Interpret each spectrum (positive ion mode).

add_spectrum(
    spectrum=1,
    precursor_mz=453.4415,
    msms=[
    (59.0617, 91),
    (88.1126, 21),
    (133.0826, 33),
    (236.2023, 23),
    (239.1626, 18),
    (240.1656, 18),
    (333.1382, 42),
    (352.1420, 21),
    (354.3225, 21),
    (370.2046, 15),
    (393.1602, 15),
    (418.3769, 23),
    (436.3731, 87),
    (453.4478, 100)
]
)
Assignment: Ion formula C28H57N2O2+; adduct and structure open. This ion alone may not settle the call. Retention time: 223 s.

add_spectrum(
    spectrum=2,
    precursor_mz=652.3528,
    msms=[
    (523.2036, 11, "C26H37O7P2+"),
    (579.2641, 15, "C30H45O7P2+ loss of C4H11N"),
    (635.3271, 100, "C34H53O7P2+ loss of NH3"),
    (652.3491, 10, "precursor")
]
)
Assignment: Tentative composition C34H56NO7P2+. Retention time: 222 s.

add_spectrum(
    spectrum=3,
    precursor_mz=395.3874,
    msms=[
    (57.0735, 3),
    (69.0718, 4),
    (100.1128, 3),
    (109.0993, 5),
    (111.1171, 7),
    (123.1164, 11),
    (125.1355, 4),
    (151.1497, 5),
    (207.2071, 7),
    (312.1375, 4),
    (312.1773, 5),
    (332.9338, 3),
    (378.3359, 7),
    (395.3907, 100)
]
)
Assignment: Ion formula C26H51O2+; adduct and structure open. Retention time: 223 s.

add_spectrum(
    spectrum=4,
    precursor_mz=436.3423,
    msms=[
    (71.0862, 3, "C5H11+"),
    (113.1335, 4),
    (149.0231, 62, "C8H5O3+"),
    (167.0332, 10, "C8H7O4+"),
    (261.1475, 5),
    (279.1573, 7),
    (335.2055, 2),
    (391.2841, 70, "C24H39O4+ loss of C2H7N"),
    (419.3688, 8),
    (419.3860, 3),
    (436.3416, 100, "precursor")
]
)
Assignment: Likely formula C26H42O4 ([M+NH4]+, ion C26H46NO4+). Likely class: Benzene and substituted derivatives. A better scan would help confirm this. Retention time: 216 s.

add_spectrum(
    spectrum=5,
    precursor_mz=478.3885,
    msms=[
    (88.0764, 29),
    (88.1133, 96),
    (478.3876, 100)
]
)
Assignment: Ion formula C29H52NO4+; adduct and structure open. A better scan would help confirm this. Retention time: 214 s.

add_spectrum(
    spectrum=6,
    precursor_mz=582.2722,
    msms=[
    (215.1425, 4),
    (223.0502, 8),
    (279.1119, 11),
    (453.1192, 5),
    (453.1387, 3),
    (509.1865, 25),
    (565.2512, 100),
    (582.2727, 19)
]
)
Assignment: Tentative composition C29H46NO7P2+. Retention time: 208 s.

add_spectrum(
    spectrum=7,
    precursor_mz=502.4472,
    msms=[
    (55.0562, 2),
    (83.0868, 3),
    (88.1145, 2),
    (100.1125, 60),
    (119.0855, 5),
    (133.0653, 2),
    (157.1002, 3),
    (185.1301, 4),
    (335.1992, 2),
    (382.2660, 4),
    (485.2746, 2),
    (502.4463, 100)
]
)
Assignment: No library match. Candidate ion formulas, none certain: C29H60NO5+ (score 0.34, explains 32%). By mass alone: 119.0855 C9H11+, 100.1125 C6H14N+. Retention time: 205 s.

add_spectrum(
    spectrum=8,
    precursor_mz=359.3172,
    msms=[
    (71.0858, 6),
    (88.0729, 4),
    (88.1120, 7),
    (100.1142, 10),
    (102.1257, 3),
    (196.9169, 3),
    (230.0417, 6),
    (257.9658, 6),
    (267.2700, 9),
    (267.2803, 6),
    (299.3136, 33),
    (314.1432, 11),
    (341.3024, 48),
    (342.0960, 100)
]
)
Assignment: Ion formula C21H43O4+; adduct and structure open. A better scan would help confirm this. Retention time: 218 s.

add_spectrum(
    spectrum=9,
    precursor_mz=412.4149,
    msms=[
    (83.0860, 4, "C6H11+"),
    (100.1125, 32, "C6H14N+"),
    (123.1167, 3),
    (137.1314, 4),
    (151.1496, 4),
    (233.2254, 3),
    (356.2315, 10),
    (395.3876, 100, "C26H51O2+ loss of NH3"),
    (412.4139, 21, "precursor")
]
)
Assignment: Likely formula C26H53NO2 ([M+H]+, ion C26H54NO2+). Retention time: 223 s.
Chance of each structure for C26H53NO2 [M+H]+: N-(1-hydroxyhexan-2-yl)icosanamide, CCCCCCCCCCCCCCCCCCCC(=O)NC(CO)CCCC 0.11; 2-aminoethyl tetracosanoate, CCCCCCCCCCCCCCCCCCCCCCCC(=O)OCCN 0.04; CCCCCCCCCCCCCCCCCCCC(=O)NCCCCCCO (in silico) 0.04; other 0.81

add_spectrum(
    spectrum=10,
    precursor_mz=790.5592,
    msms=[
    (184.0722, 12, "C5H15NO4P+"),
    (605.5491, 1, "C39H73O4+"),
    (650.4542, 1),
    (690.4731, 1, "C36H69NO9P+"),
    (772.5486, 16, "C42H79NO9P+ loss of H2O"),
    (790.5587, 100, "precursor")
]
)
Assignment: Tentative composition C42H81NO10P+. Likely class: Glycerophospholipids. Retention time: 212 s.

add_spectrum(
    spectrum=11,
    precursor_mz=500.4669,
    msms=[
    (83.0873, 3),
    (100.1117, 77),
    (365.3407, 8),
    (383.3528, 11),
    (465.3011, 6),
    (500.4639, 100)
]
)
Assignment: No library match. Candidate ion formulas, none certain: C30H62NO4+ (score 0.72, explains 40%). Assuming C30H62NO4+: fragments: 383.3528 C24H47O3+, 100.1117 C6H14N+. Retention time: 217 s.

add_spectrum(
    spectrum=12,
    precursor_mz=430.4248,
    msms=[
    (88.1135, 6),
    (100.1112, 5, "C6H14N+"),
    (102.1281, 4, "C6H16N+"),
    (135.1176, 5, "C10H15+"),
    (149.1407, 4),
    (163.1459, 6),
    (177.1599, 7),
    (269.2558, 6),
    (281.2508, 7),
    (283.2654, 4),
    (359.3624, 10),
    (377.3785, 46, "C26H49O+ loss of 2 H2O + NH3"),
    (395.3888, 100, "C26H51O2+ loss of H2O + NH3"),
    (413.2290, 6)
]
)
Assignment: Tentative composition C26H56NO3+. A better scan would help confirm this. Retention time: 221 s.

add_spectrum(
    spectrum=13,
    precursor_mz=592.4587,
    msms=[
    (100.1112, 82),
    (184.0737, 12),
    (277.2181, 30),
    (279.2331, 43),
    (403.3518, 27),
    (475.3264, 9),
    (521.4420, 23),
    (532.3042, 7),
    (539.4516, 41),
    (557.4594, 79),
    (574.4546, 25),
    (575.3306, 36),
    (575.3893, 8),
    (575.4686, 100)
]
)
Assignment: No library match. No confident formula. By mass alone: 100.1112 C6H14N+. Retention time: 206 s.

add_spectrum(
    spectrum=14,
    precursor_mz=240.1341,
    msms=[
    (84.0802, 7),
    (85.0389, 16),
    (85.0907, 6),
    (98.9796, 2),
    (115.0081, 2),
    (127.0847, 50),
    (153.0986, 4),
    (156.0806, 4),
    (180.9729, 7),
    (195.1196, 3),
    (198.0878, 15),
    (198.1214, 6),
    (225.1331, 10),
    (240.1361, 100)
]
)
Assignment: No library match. No confident formula. Neutral losses: C3H6 to 198.0878. By mass alone: 85.0389 C3H5N2O+, 84.0802 C5H10N+. Retention time: 211 s.

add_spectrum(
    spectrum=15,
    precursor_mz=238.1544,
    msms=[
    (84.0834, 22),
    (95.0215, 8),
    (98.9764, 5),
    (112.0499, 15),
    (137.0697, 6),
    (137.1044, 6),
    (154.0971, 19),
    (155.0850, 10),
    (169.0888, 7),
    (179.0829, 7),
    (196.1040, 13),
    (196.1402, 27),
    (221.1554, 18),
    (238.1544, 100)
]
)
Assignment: Tentative composition C12H20N3O2+. A better scan would help confirm this. Retention time: 215 s.

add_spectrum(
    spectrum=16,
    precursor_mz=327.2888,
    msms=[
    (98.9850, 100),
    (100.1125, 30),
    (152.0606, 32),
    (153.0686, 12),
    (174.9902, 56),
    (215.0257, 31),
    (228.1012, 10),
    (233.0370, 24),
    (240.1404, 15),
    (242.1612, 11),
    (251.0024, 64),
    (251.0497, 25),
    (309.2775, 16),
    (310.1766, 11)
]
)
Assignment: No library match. No confident formula. Neutral losses: H2O to 309.2775. By mass alone: 100.1125 C6H14N+. Retention time: 223 s.

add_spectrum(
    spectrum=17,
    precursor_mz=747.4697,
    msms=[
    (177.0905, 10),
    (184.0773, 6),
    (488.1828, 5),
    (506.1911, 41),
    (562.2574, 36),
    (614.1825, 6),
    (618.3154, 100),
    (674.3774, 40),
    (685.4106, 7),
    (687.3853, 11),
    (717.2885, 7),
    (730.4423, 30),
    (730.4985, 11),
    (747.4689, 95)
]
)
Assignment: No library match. Candidate ion formulas, none certain: C43H63N4O7+ (score 0.33, explains 82%). Neutral losses: NH3 to 730.4423. Retention time: 209 s.

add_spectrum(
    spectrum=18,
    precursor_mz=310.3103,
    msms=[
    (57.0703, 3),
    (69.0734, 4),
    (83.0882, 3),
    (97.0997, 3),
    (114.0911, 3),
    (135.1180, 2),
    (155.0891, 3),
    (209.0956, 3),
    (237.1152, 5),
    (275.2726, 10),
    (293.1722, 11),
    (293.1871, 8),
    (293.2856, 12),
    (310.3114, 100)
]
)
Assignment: Ion formula C20H40NO+; adduct and structure open. Retention time: 212 s.

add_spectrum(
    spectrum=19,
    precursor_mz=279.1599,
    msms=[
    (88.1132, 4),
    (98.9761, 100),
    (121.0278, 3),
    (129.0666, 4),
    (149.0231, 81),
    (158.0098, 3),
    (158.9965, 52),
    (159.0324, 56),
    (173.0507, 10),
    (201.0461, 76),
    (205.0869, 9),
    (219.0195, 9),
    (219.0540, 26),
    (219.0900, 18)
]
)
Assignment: Probably not a sample metabolite as such: calcium adduct ion, CaC10H27N2O4+. Retention time: 215 s.

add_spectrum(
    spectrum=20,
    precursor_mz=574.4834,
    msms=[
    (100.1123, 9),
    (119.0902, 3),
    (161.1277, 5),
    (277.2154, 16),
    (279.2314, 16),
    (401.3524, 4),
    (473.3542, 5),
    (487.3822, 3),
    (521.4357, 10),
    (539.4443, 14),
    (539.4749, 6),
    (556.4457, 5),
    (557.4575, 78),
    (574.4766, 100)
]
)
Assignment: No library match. Candidate ion formulas, none certain: C36H64NO4+ (score 0.93, explains 58%). Assuming C36H64NO4+: fragment formulas: 557.4575 C36H61O4+, 539.4443 C36H59O3+, 521.4357 C36H57O2+, 279.2314 C18H31O2+, 277.2154 C18H29O2+. Neutral losses: NH3 to 557.4575, H2O + NH3 to 539.4443. Retention time: 206 s.

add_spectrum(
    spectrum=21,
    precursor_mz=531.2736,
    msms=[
    (119.0845, 42, "C9H11+"),
    (133.0656, 12, "C9H9O+"),
    (135.0826, 1),
    (157.1062, 1),
    (235.1490, 6, "C18H19+"),
    (243.1032, 5),
    (261.1201, 1),
    (397.1995, 14, "C24H29O5+"),
    (411.1798, 5, "C24H27O6+"),
    (411.1958, 2, "C28H27O3+"),
    (531.2755, 100, "precursor")
]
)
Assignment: Tentative composition C33H39O6+. This ion alone may not settle the call. Retention time: 211 s.

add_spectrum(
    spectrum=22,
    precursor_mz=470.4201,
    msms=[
    (83.0883, 4),
    (88.0758, 3, "C4H10NO+"),
    (88.1134, 4),
    (100.1126, 56, "C6H14N+"),
    (350.2440, 4),
    (383.3306, 4),
    (407.3947, 5),
    (417.3684, 12),
    (417.3832, 8),
    (435.3882, 11),
    (453.3250, 7),
    (453.3833, 7),
    (453.4120, 4),
    (470.4180, 100, "precursor")
]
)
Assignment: Ion formula C28H56NO4+; adduct and structure open. A better scan would help confirm this. Retention time: 213 s.
Chance of each structure for C28H55NO4 [M+H]+: CCCCCCCCCCCCCCCCCCOC(=O)C(CC(C)C)N(C)C(=O)OCC 0.05; CCCCCCCCCCCCCCCCCOC(=O)C(CC(C)C)N(C)C(=O)OCCC 0.05; CCCCCCCCCCCCCCCOC(=O)C(CC(C)C)N(C)C(=O)OCC(C)(C)C 0.04; CCCCCCCCCCCCCCCCOC(=O)C(CC(C)C)N(C)C(=O)OCC(C)C 0.04; CCCCCCCCCCCCCCCCOC(=O)C(CC(C)C)N(C)C(=O)OCCCC 0.03; other 0.79

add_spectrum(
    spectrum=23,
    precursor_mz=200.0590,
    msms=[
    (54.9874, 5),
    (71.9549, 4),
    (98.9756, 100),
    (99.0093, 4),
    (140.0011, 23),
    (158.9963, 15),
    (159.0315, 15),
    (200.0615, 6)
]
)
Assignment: Probably not a sample metabolite as such: calcium adduct ion, CaC7H14NO3+. Retention time: 210 s.

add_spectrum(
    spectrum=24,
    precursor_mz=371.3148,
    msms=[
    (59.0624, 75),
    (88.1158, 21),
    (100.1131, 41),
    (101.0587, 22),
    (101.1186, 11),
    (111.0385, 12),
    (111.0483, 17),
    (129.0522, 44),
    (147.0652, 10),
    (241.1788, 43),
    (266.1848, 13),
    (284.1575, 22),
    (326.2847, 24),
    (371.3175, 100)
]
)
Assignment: Ion formula C22H43O4+; adduct and structure open. A better scan would help confirm this. Retention time: 220 s.

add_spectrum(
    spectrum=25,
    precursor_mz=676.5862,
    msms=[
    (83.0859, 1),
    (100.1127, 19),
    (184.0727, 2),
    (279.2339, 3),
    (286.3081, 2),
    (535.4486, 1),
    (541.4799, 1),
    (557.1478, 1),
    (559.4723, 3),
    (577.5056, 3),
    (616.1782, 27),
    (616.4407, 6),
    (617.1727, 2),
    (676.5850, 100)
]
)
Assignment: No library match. No confident formula. By mass alone: 100.1127 C6H14N+, 83.0859 C6H11+. Retention time: 209 s.

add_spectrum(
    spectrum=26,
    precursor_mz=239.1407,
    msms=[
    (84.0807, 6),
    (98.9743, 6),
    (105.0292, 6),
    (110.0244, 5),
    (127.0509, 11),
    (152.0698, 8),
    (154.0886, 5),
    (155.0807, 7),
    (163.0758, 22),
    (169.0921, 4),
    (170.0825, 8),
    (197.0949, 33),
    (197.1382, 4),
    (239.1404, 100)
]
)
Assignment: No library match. No confident formula. By mass alone: 110.0244 C5H4NO2+, 84.0807 C5H10N+. Retention time: 210 s.

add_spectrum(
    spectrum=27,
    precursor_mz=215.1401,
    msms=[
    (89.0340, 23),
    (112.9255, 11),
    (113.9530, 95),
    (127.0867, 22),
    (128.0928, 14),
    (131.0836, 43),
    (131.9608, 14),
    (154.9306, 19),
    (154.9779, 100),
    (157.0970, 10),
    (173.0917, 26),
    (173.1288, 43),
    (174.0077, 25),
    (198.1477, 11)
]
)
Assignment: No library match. No confident formula. Neutral losses: C2H2O to 173.1288. By mass alone: 173.0917 C7H13N2O3+, 127.0867 C6H11N2O+. Retention time: 217 s.

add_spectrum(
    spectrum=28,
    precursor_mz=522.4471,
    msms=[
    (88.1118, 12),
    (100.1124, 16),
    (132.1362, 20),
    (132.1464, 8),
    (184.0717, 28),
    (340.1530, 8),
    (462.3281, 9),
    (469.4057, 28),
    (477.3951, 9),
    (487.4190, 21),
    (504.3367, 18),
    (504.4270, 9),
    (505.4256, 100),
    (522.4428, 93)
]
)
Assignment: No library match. No confident formula. By mass alone: 100.1124 C6H14N+, 88.1118 C5H14N+. Retention time: 205 s.

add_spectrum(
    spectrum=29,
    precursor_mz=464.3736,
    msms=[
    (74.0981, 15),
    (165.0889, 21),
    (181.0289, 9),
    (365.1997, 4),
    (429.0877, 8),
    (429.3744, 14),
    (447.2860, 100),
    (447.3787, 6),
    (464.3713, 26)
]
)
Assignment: Tentative composition C28H50NO4+. A better scan would help confirm this. Some main peaks are unassigned, so the spectrum may be mixed. Retention time: 216 s.

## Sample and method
Run details: method: reversed-phase LC-MS, positive mode, QTOF; run type: pooled QC
Dataset: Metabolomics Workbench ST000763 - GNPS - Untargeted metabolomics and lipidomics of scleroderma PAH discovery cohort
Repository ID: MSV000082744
